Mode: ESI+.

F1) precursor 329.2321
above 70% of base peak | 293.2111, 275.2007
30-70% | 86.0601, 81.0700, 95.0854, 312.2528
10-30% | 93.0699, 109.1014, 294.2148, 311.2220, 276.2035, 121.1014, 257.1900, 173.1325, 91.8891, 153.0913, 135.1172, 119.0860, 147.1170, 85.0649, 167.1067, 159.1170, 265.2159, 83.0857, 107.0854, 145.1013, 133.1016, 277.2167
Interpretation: Mass differences fit H2O to 311.2220, 2 H2O to 293.2111, 3 H2O to 275.2007, CH2O2 + H2O to 265.2159. A weak lead: FA 18:2;O3, C18H32O5, [M+H]+. It comes off at 3.8 min.

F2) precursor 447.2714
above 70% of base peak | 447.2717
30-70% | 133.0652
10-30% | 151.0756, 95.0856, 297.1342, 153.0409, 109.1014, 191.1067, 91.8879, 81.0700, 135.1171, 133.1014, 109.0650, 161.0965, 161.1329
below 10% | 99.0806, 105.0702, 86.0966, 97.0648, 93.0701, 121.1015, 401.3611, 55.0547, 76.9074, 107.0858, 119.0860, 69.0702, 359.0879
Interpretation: By mass alone: 109.1014 C8H13+, 95.0856 C7H11+, 81.0700 C6H9+. It comes off at 4.6 min.

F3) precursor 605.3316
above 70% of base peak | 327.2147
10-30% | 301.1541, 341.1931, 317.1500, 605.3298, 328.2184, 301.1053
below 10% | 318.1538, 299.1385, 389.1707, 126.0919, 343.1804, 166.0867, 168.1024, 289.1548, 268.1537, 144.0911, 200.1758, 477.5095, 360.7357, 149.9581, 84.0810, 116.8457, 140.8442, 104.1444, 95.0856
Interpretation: Tentative composition C31H50NaO10+. Another ion of the same compound would help confirm this. It comes off at 3.8 min.

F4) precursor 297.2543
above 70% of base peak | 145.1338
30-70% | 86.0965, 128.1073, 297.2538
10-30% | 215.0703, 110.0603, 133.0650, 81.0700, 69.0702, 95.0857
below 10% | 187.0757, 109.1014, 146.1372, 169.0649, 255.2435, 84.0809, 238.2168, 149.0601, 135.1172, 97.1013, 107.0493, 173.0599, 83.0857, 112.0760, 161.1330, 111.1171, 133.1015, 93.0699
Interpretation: By mass alone: 145.1338 C7H17N2O+, 128.1073 C7H14NO+, 86.0965 C5H12N+. Possible markers: 86.0965 (leucine or isoleucine immonium). Ranked ion formulas (unconfirmed): C17H33N2O2+ (82% of fragment height). It comes off at 4.2 min.

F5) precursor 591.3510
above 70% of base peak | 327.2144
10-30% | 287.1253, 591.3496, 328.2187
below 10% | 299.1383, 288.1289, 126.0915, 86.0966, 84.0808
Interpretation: Ion C31H52NaO9+, likely [M+Na]+ of C31H52O9; structure open. Another ion of the same compound would help confirm this. It comes off at 3.8 min.

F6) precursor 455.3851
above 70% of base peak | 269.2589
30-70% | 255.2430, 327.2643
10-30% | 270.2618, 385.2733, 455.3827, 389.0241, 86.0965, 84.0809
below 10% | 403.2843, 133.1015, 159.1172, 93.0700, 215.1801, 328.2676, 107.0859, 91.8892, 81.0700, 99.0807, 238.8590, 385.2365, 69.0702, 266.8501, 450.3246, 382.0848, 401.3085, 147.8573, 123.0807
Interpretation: Tentative composition C26H51N2O4+. It comes off at 4.1 min.
Structure candidates for C26H50N2O4 [M+H]+, most likely first: CCCCC(CCCC(CCCC(C)OC1CCCCO1)=NN(C)C)OC1CCCCO1, p=14% | something else, p=86%

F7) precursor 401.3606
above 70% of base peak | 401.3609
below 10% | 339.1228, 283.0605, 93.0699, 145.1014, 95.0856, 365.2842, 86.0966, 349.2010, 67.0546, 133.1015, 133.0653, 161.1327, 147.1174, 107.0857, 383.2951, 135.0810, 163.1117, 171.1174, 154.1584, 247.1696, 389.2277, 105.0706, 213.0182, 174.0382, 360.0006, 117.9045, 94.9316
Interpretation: By mass alone: 145.1014 C11H13+, 95.0856 C7H11+, 93.0699 C7H9+. It comes off at 3.9 min.

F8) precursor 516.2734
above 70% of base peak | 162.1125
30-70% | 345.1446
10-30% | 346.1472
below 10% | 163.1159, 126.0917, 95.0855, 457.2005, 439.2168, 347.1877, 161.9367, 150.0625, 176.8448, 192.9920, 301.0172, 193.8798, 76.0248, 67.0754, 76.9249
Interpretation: By mass alone: 162.1125 C7H16NO3+, 126.0917 C7H12NO+, 95.0855 C7H11+. It comes off at 4.0 min.
